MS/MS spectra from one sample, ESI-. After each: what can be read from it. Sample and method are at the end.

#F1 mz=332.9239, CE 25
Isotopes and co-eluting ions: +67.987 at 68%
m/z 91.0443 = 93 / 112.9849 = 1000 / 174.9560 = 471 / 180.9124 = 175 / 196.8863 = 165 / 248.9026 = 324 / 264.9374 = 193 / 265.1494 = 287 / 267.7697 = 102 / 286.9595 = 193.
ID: Reads as inorganic or metal-containing ion. (p = 0.80). Elutes at 22.7 min.

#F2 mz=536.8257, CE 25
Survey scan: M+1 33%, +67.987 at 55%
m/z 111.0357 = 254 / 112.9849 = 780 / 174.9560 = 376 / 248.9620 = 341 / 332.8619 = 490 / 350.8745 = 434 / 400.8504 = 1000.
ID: Reads as inorganic or metal-containing ion. (p = 0.80). Elutes at 22.7 min.

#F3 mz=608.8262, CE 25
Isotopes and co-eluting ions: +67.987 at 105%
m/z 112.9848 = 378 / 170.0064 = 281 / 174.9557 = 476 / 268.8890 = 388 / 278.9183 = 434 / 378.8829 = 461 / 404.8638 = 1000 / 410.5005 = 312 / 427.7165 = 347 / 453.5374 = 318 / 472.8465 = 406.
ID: Reads as inorganic or metal-containing ion. (p = 0.80). Elutes at 22.5 min.

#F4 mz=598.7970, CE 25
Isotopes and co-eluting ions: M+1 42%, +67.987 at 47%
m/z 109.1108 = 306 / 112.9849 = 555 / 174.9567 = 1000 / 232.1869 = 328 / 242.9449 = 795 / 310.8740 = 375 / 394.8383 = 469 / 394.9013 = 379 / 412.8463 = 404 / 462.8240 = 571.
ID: Reads as inorganic or metal-containing ion. (p = 0.80). Elutes at 22.7 min.

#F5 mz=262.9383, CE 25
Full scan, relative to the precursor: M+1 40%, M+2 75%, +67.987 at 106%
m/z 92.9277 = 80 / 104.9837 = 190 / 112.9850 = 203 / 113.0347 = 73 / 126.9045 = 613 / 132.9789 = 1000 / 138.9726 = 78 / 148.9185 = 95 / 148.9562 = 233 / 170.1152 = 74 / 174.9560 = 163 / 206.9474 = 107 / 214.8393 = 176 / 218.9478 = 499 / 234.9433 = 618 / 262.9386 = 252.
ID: Reads as inorganic or metal-containing ion. (p = 0.80). Elutes at 22.6 min.

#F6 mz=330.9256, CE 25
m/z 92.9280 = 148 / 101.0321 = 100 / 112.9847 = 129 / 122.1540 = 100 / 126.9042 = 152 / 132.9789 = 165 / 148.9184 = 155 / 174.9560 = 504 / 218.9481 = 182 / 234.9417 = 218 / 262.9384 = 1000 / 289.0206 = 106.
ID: Reads as inorganic or metal-containing ion. (p = 0.80) The spectrum may be mixed. Elutes at 22.8 min.

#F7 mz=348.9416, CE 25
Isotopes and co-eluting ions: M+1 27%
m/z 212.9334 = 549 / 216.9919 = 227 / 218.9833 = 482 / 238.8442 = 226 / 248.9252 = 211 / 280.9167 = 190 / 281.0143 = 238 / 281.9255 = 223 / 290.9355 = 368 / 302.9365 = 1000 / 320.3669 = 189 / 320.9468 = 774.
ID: Reads as inorganic or metal-containing ion. (p = 0.80). Elutes at 22.4 min.

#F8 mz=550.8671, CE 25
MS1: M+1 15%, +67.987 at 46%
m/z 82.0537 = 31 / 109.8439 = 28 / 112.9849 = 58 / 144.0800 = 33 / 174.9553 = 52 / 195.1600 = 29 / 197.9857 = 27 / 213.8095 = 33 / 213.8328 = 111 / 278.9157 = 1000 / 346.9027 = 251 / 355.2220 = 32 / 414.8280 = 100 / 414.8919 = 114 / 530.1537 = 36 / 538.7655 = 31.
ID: Reads as inorganic or metal-containing ion. (p = 0.80). Elutes at 22.7 min.

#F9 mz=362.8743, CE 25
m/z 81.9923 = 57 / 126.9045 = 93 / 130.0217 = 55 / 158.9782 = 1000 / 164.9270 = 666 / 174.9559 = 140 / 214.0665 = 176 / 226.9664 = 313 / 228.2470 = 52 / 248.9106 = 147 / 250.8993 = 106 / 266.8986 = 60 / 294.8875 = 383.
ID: Reads as inorganic or metal-containing ion. (p = 0.80) The spectrum may be mixed. Elutes at 22.7 min.

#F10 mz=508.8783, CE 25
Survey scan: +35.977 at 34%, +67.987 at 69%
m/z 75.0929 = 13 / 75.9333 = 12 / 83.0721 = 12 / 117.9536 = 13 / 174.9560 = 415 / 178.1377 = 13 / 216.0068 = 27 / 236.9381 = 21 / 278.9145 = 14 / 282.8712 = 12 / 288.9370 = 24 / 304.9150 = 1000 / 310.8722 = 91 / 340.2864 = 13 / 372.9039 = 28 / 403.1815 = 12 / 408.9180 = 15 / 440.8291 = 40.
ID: Reads as inorganic or metal-containing ion. (p = 0.80). Elutes at 22.6 min.

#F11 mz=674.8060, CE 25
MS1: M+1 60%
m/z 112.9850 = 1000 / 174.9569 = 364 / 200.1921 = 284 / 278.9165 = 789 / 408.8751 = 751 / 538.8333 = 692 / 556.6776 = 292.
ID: Reads as inorganic or metal-containing ion. (p = 0.80). Elutes at 22.7 min.

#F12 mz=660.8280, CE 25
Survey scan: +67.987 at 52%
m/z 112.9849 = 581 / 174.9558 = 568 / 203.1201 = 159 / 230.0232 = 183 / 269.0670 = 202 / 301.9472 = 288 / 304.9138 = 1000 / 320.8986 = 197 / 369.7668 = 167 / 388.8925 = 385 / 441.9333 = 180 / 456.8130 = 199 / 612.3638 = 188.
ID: Reads as inorganic or metal-containing ion. (p = 0.80). Elutes at 22.6 min.

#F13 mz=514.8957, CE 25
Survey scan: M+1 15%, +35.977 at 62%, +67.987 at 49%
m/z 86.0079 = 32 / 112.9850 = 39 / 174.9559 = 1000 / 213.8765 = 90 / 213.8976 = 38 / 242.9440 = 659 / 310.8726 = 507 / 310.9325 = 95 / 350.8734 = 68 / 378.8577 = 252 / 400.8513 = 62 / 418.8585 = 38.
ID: Reads as inorganic or metal-containing ion. (p = 0.80). Elutes at 22.8 min.

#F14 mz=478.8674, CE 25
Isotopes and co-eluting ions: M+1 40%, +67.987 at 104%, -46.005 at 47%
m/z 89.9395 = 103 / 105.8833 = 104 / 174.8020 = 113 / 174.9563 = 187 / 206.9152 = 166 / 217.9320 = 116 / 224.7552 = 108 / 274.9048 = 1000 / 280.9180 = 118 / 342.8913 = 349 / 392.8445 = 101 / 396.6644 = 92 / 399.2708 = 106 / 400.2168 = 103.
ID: Reads as inorganic or metal-containing ion. (p = 0.80). Elutes at 22.5 min.

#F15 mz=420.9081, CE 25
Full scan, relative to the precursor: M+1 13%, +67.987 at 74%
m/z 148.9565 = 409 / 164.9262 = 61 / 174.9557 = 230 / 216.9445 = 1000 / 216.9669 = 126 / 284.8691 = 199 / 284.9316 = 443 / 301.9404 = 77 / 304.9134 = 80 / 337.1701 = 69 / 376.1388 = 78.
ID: Reads as inorganic or metal-containing ion. (p = 0.80). Elutes at 22.5 min.

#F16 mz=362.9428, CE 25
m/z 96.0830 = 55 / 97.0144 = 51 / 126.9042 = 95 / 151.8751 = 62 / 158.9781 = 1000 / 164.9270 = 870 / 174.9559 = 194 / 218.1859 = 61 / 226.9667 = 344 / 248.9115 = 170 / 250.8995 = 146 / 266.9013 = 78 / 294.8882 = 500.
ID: Reads as inorganic or metal-containing ion. (p = 0.80) The spectrum may be mixed. Elutes at 22.8 min.

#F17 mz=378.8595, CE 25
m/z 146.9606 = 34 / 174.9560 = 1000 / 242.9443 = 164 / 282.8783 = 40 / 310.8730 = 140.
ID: Reads as inorganic or metal-containing ion. (p = 0.80) The spectrum may be mixed. Elutes at 22.7 min.

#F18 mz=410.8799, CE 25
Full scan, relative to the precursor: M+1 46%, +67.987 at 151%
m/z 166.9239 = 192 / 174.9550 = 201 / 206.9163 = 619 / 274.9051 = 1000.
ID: Reads as inorganic or metal-containing ion. This scan alone may not settle the call. (p = 0.78). Elutes at 22.5 min.

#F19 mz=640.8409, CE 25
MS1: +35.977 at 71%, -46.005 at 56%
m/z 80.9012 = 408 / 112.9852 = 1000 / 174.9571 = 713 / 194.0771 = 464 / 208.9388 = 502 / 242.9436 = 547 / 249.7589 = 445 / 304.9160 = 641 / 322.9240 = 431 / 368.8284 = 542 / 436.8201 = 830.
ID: Reads as inorganic or metal-containing ion. (p = 0.65). Elutes at 22.7 min.

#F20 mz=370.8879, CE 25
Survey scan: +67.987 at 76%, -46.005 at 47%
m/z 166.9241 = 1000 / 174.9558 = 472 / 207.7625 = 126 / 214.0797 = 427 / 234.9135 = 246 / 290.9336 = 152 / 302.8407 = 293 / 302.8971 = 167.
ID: Reads as inorganic or metal-containing ion. This scan alone may not settle the call. (p = 0.78). Elutes at 22.6 min.

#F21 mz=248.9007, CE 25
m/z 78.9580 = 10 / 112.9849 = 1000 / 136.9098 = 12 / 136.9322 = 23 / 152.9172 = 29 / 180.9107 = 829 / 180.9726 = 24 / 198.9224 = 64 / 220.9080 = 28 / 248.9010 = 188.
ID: Reads as inorganic or metal-containing ion. (p = 0.80) The spectrum may be mixed. Elutes at 22.6 min.

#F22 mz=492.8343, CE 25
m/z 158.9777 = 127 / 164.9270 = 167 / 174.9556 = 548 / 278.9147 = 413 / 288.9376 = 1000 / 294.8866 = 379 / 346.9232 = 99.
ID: Reads as inorganic or metal-containing ion. (p = 0.80) The spectrum may be mixed. Elutes at 22.8 min.

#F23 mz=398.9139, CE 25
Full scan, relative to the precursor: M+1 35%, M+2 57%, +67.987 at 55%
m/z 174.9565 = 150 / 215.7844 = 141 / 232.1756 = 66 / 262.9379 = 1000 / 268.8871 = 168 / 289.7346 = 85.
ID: Reads as inorganic or metal-containing ion. (p = 0.80). Elutes at 22.6 min.

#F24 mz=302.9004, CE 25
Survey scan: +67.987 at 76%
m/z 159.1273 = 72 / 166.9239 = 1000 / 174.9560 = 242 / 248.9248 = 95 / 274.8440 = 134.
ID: Reads as inorganic or metal-containing ion. (p = 0.80). Elutes at 22.4 min.

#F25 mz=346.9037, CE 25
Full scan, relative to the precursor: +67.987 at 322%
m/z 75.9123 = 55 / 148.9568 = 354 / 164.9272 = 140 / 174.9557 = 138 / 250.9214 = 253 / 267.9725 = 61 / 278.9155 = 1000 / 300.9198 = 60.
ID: Reads as inorganic or metal-containing ion. (p = 0.80). Elutes at 22.8 min.

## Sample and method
Species: Homo sapiens
Mass spectrometer: ABI Sciex 6600 TripleTOF
Material: Cultured cells
Genotype: wild type
Strain: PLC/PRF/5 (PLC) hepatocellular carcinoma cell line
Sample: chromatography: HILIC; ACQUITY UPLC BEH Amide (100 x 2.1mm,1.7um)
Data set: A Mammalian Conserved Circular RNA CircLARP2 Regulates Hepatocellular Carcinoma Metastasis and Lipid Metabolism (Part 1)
